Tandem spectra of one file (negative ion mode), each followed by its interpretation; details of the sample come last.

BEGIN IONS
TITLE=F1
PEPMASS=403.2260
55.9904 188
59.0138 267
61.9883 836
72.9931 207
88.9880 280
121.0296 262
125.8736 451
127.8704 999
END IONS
Low-mass fragments fit 72.9931 C2HO3-, 59.0138 C2H3O2-. No confident formula. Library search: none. Collision energy 27.5.

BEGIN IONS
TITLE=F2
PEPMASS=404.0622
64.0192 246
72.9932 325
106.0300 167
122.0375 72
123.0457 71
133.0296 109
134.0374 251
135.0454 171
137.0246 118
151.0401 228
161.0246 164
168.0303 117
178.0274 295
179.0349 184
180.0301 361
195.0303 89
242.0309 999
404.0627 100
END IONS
Tentatively O=C(C=Cc1ccc(O)c(O)c1)OC(Cc1cc(O)c(O)cc1[N+](=O)[O-])C(=O)O or a related isomer (C18H15NO10, [M-H]-). Confidence 0.52. Collision energy 27.5.
Peak assignments: 64.0192: C4H2N-; 72.9932: C2HO3-; 106.0300: C6H4NO-; 123.0457: C7H7O2-; 133.0296: C8H5O2-; 134.0374: C8H6O2-•; 135.0454: C8H7O2-; 137.0246: C7H5O3-; 151.0401: C8H7O3-; 161.0246: C9H5O3-; 168.0303: C7H6NO4-; 178.0274: C9H6O4-•; 179.0349: C9H7O4-; 180.0301: C8H6NO4-; 195.0303: C9H7O5-; 242.0309: C9H8NO7-; 404.0627: C18H14NO10- precursor
Structure candidates for C18H15NO10 [M-H]-, most likely first: O=C(C=Cc1ccc(O)c(O)c1)OC(Cc1cc(O)c(O)cc1[N+](=O)[O-])C(=O)O, p=28%; O=C(C=Cc1ccc(O)c(O)c1)OC(Cc1ccc(O)c(O)c1[N+](=O)[O-])C(=O)O (in silico), p=3%; not listed, p=69%

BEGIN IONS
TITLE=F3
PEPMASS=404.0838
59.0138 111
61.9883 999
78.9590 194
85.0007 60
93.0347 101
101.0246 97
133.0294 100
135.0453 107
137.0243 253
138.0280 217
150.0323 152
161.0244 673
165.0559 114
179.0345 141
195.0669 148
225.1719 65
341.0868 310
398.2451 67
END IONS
Best ion formula, uncertain: C15H18NO12-. Confidence 0.63. Collision energy 27.5.
Peak assignments: 59.0138: C2H3O2-; 93.0347: C6H5O-; 101.0246: C4H5O3-; 133.0294: C8H5O2-; 135.0453: C8H7O2-; 137.0243: C7H5O3-; 150.0323: C8H6O3-•; 161.0244: C9H5O3-; 165.0559: C9H9O3-; 179.0345: C9H7O4-; 195.0669: C10H11O4-

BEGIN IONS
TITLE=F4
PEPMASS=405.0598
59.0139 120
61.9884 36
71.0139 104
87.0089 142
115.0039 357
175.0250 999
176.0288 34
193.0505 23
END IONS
Low-mass fragments fit 115.0039 C4H3O4-, 87.0089 C3H3O3-, 71.0139 C3H3O2-, 59.0139 C2H3O2-. Candidate ion formulas, none certain: C14H17N2O10S- (95% of fragment height). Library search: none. Collision energy 27.5.

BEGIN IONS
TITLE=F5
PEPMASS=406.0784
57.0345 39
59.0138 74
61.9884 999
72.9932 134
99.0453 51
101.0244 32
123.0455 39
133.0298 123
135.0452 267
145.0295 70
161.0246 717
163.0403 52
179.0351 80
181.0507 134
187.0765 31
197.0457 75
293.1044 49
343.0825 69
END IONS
Candidate ion formulas, none certain: C18H16NO10- (97% of fragment height); C19H20NO5S2- (97% of fragment height). Under C18H16NO10-: assigned ions: 197.0457 C9H9O5-, 181.0507 C9H9O4-, 179.0351 C9H7O4-, 163.0403 C9H7O3-, 161.0246 C9H5O3-, 145.0295 C9H5O2-, 135.0452 C8H7O2-, 133.0298 C8H5O2-, 99.0453 C5H7O2-, 72.9932 C2HO3-, 59.0138 C2H3O2-. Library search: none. Collision energy 27.5.

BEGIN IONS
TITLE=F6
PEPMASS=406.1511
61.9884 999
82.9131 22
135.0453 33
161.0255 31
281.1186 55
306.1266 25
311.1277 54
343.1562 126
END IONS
Best ion formula, uncertain: C20H24NO8-. Confidence 0.73. Collision energy 27.5.
Peak assignments: 281.1186: C18H17O3-

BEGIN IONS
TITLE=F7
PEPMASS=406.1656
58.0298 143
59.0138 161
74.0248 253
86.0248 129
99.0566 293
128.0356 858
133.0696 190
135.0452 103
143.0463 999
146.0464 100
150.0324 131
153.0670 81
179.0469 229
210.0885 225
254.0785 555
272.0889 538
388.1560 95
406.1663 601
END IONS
Tentatively CCCCCC(O)SCC(NC(=O)CCC(N)C(=O)O)C(=O)NCC(=O)O or a related isomer (C16H29N3O7S, [M-H]-). Likely class: Carboxylic acids and derivatives. Confidence 0.52. Collision energy 27.5.
Peak assignments: 58.0298: C2H4NO-; 59.0138: C2H3O2-; 74.0248: C2H4NO2-; 86.0248: C3H4NO2-; 99.0566: C4H7N2O-; 128.0356: C5H6NO3-; 133.0696: C6H13OS-; 135.0452: C8H7O2-; 143.0463: C5H7N2O3-; 146.0464: C5H8NO4-; 150.0324: C8H6O3-•; 153.0670: C7H9N2O2-; 179.0469: C8H7N2O3-; 210.0885: C9H12N3O3-; 254.0785: C10H12N3O5-; 272.0889: C10H14N3O6-; 388.1560: C16H26N3O6S- (H2O lost); 406.1663: C16H28N3O7S- precursor

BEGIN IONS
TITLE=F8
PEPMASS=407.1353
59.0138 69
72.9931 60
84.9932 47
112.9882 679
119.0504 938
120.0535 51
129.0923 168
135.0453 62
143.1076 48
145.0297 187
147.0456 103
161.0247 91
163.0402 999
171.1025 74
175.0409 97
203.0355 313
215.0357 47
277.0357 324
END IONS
Likely formula C20H24O9 ([M-H]-, ion C20H23O9-). Confidence 0.78. Collision energy 27.5.
Peak assignments: 59.0138: C2H3O2-; 72.9931: C2HO3-; 84.9932: C3HO3-; 112.9882: C4HO4-; 119.0504: C8H7O-; 129.0923: C7H13O2-; 135.0453: C8H7O2-; 143.1076: C8H15O2-; 145.0297: C9H5O2-; 147.0456: C9H7O2-; 161.0247: C9H5O3-; 163.0402: C9H7O3-; 171.1025: C9H15O3-; 175.0409: C10H7O3-; 203.0355: C11H7O4-; 215.0357: C12H7O4-; 277.0357: C13H9O7-

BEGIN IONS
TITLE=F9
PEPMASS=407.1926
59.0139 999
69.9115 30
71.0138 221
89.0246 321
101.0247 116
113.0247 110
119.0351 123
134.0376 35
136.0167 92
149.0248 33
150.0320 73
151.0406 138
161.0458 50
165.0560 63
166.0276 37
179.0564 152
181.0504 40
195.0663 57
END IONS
Likely formula C18H32O10 ([M-H]-, ion C18H31O10-). Confidence 0.86. Collision energy 27.5.
Peak assignments: 59.0139: C2H3O2-; 71.0138: C3H3O2-; 89.0246: C3H5O3-; 101.0247: C4H5O3-; 113.0247: C5H5O3-; 119.0351: C4H7O4-; 151.0406: C8H7O3-; 161.0458: C6H9O5-; 165.0560: C9H9O3-; 179.0564: C6H11O6-; 181.0504: C9H9O4-; 195.0663: C10H11O4-

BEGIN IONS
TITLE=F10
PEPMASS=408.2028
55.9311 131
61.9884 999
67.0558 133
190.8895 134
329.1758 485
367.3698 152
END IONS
Candidate ion formulas, none certain: C21H30NO7- (65% of fragment height). Under C21H30NO7-: assigned ions: 329.1758 C20H25O4-, 67.0558 C5H7-. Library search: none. Collision energy 27.5.

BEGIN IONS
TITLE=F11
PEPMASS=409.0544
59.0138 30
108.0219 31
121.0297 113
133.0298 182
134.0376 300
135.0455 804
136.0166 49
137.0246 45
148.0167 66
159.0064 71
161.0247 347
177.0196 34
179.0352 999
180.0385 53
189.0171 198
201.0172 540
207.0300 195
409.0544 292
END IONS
Candidate ion formulas, none certain: C15H18ClO11- (93% of fragment height). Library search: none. Collision energy 27.5.

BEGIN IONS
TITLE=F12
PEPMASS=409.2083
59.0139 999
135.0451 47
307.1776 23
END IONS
Best ion formula, uncertain: C18H33O10-. Confidence 0.57. Collision energy 27.5.
Peak assignments: 59.0139: C2H3O2-; 135.0451: C8H7O2-

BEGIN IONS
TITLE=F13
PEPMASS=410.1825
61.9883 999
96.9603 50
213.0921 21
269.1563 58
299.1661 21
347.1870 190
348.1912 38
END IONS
Best ion formula, uncertain: C20H28NO8-. Confidence 0.77. Collision energy 27.5.

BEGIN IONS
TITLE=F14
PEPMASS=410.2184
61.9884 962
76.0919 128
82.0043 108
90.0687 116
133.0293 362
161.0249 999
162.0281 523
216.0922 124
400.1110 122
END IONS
Best ion formula, uncertain: C21H32NO7-. Confidence 0.85. Collision energy 27.5.
Peak assignments: 133.0293: C8H5O2-; 161.0249: C9H5O3-

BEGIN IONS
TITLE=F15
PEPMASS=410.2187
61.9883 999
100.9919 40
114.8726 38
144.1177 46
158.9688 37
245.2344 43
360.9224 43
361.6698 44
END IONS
Best ion formula, uncertain: C21H32NO7-. Confidence 0.68. Collision energy 27.5.

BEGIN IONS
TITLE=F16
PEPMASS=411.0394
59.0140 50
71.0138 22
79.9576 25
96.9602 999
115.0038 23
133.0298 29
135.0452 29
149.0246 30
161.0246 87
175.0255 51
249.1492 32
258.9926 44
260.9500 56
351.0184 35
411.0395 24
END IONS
Likely formula C17H16O10S ([M-H]-, ion C17H15O10S-). Confidence 0.82. Collision energy 27.5.
Peak assignments: 59.0140: C2H3O2-; 96.9602: HO4S-; 161.0246: C9H5O3-; 175.0255: C6H7O6-; 258.9926: C9H7O7S-; 411.0395: C17H15O10S- precursor

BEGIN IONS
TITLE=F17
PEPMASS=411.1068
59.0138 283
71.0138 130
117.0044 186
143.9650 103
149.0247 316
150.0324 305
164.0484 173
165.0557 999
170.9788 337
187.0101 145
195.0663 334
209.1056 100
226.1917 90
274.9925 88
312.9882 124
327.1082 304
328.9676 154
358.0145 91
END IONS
Likely formula C16H24O10 ([M+Cl]-, ion C16H24ClO10-). Confidence 0.87. Collision energy 27.5.
Peak assignments: 59.0138: C2H3O2-; 71.0138: C3H3O2-; 149.0247: C8H5O3-; 150.0324: C8H6O3-•; 164.0484: C9H8O3-•; 165.0557: C9H9O3-; 170.9788: C2H3O9-; 187.0101: C3H7O9-; 195.0663: C10H11O4-; 327.1082: C15H19O8- (CH5ClO2 lost)
Structure candidates for C16H24O10 [M+Cl]-, most likely first: Guaiacylglycerol 2-glucoside, COc1cc(C(O)C(CO)OC2OC(CO)C(O)C(O)C2O)ccc1O, p=34%; COc1cc(C(CO)C(O)OC2OC(CO)C(O)C(O)C2O)ccc1O, p=3%; not listed, p=63%

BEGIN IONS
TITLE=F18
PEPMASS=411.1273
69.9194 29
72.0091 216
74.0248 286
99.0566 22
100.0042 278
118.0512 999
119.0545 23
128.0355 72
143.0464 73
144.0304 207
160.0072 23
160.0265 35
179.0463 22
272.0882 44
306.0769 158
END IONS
Likely N6-Threonylcarbamoyladenosine, CC(O)C(NC(=O)Nc1ncnc2c1ncn2C1OC(CO)C(O)C1O)C(=O)O (C15H20N6O8, [M-H]-). Confidence 0.84. Collision energy 27.5.
Peak assignments: 72.0091: C2H2NO2-; 74.0248: C2H4NO2- glycinate; 100.0042: C3H2NO3-; 118.0512: C4H8NO3-; 128.0355: C5H6NO3-; 143.0464: C5H7N2O3-; 144.0304: C5H6NO4-
Structure candidates for C15H20N6O8 [M-H]-, most likely first: N6-Threonylcarbamoyladenosine, CC(O)C(NC(=O)Nc1ncnc2c1ncn2C1OC(CO)C(O)C1O)C(=O)O, p=84%; not listed, p=16%

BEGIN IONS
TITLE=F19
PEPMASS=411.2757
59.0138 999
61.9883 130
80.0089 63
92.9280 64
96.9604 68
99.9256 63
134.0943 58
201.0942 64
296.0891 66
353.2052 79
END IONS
Low-mass fragments fit 59.0138 C2H3O2-. Candidate ion formulas, none certain: C23H39O6- (29% of fragment height). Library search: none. Collision energy 27.5.

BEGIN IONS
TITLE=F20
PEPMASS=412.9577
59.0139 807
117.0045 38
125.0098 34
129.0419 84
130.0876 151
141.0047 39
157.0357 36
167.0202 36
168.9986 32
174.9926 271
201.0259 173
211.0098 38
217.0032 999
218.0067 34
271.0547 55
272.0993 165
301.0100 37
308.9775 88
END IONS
Low-mass fragments fit 130.0876 C6H12NO2-, 59.0139 C2H3O2-. No confident formula. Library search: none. Collision energy 27.5.

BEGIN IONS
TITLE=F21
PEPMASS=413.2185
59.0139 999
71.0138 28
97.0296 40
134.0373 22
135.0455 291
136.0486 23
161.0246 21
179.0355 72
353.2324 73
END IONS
Candidate ion formulas, none certain: C21H33O8- (82% of fragment height). Under C21H33O8-: assigned ions: 179.0355 C9H7O4-, 135.0455 C8H7O2-, 97.0296 C5H5O2-, 59.0139 C2H3O2-. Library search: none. Collision energy 27.5.

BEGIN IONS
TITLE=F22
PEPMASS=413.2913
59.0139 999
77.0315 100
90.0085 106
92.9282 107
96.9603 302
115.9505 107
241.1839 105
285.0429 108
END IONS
Best ion formula, uncertain: C23H41O6-. Confidence 0.73. Collision energy 27.5.
Peak assignments: 59.0139: C2H3O2-

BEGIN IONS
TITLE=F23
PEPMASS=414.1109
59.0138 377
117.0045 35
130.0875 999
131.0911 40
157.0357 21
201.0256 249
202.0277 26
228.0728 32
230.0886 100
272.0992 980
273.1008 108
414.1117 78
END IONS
Low-mass fragments fit 130.0875 C6H12NO2-, 59.0138 C2H3O2-. No confident formula. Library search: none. Collision energy 27.5.

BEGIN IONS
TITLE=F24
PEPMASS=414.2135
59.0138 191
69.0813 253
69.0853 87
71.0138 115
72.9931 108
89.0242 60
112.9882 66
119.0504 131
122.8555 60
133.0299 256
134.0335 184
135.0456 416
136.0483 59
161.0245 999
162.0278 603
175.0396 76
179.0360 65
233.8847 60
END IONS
Low-mass fragments fit 89.0242 C3H5O3-, 72.9931 C2HO3-, 71.0138 C3H3O2-, 59.0138 C2H3O2-. No confident formula. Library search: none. Collision energy 27.5.

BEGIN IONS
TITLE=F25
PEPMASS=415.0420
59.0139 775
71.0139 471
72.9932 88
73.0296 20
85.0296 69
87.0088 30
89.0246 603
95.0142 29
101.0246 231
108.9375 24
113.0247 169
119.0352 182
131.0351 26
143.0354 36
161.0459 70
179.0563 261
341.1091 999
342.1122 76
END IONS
Low-mass fragments fit 161.0459 C6H9O5-, 119.0352 C4H7O4-, 113.0247 C5H5O3-, 101.0246 C4H5O3-, 89.0246 C3H5O3-, 85.0296 C4H5O2-, 72.9932 C2HO3-, 71.0139 C3H3O2-, 59.0139 C2H3O2-. No confident formula. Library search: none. Collision energy 27.5.
